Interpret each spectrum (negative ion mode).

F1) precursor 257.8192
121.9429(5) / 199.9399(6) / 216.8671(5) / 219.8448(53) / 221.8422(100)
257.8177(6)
Reads as inorganic or metal-containing ion. Confidence 0.65. RT 18.4 min. Energy setting: 25.

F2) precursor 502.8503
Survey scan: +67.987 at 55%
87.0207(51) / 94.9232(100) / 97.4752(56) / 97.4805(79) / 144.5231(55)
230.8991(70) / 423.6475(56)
Reads as inorganic or metal-containing ion. This scan alone may not settle the call. Confidence 0.78. RT 18.2 min. Energy setting: 25.

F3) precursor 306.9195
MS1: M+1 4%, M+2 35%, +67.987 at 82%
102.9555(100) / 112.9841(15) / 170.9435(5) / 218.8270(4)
Reads as inorganic or metal-containing ion. Confidence 0.80. RT 18.2 min. Energy setting: 25.

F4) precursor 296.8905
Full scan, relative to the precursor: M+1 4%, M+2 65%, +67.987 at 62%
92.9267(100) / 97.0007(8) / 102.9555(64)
Reads as salt cluster ion (C3H3O6Cl2Na4-). This scan alone may not settle the call. Confidence 0.92. RT 18.3 min. Energy setting: 25.

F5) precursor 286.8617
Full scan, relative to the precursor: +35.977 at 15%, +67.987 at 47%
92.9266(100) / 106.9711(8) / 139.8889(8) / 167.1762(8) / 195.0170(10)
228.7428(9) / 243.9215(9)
Reads as inorganic or metal-containing ion. Confidence 0.65. RT 18.2 min. Energy setting: 25.

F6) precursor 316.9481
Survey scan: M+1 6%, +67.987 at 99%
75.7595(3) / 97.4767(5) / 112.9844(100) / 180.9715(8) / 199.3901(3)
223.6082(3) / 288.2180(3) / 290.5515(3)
Reads as salt cluster ion (C5HO6F6Na2-). This scan alone may not settle the call. Confidence 0.93. RT 18.3 min. Energy setting: 25.

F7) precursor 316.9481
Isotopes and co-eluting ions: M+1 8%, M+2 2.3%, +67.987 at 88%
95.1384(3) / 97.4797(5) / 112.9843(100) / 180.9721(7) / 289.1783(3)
Reads as salt cluster ion (C5HO6F6Na2-). This scan alone may not settle the call. Confidence 0.93. RT 18.2 min. Energy setting: 25.

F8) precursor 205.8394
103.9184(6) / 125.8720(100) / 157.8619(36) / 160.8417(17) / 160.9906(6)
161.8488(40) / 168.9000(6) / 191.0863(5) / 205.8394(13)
Reads as inorganic or metal-containing ion. Confidence 0.80. RT 18.2 min. Energy setting: 25.

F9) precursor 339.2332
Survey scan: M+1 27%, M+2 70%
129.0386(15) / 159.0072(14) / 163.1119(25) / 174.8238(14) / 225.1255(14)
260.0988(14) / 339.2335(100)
C23H31O2-; most likely C23H32O2 as [M-H]-. No structure assigned. RT 18.3 min. Energy setting: 25.

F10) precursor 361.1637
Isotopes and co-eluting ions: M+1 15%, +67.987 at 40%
76.0492(20) / 99.9530(25) / 221.1541(56) [C14H21O2-] / 236.1055(100) [C13H16O4-•] / 237.1570(25)
270.7711(22) / 292.2762(24) / 293.1762(77) [C17H25O4- (CHNaO2 lost)] / 361.1642(40) [C18H26NaO6- (precursor)]
C18H26NaO6-; most likely C17H26O4 as [M-H+HCOONa]-. No structure assigned. This ion alone may not settle the call. Confidence 0.90. RT 18.3 min. Energy setting: 25.

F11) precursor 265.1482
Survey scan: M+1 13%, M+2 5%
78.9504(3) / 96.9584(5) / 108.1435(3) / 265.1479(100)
Best ion formula, uncertain: C12H25O4S-. RT 18.3 min. Energy setting: 25.

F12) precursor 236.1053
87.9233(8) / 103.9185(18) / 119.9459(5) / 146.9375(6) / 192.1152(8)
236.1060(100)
Reads as inorganic or metal-containing ion. Confidence 0.80. The spectrum may be mixed. RT 18.2 min. Energy setting: 25.

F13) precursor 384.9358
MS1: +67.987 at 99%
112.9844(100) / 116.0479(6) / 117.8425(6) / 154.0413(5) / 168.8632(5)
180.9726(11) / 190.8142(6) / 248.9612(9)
Reads as salt cluster ion (C6O6F9Na2-). Confidence 0.96. RT 18.3 min. Energy setting: 25.

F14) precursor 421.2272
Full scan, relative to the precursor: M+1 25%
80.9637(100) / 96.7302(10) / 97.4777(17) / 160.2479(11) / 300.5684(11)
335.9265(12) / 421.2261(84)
Best ion formula, uncertain: C20H37O7S-. This scan alone may not settle the call. RT 18.2 min. Energy setting: 25.

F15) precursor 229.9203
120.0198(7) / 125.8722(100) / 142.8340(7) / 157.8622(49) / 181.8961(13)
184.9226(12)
Reads as inorganic or metal-containing ion. Confidence 0.80. RT 18.3 min. Energy setting: 25.

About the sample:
Mass spectrometer: Thermo Q Exactive Orbitrap
Study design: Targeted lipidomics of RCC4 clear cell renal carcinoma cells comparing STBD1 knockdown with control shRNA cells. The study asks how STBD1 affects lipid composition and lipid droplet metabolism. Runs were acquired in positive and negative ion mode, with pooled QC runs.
Run details: method: negative ion mode; run type: pooled QC; material: Renal cancer cells (RCC4); sample source: Renal cancer cells (RCC4) Factor Value[Ion
Project: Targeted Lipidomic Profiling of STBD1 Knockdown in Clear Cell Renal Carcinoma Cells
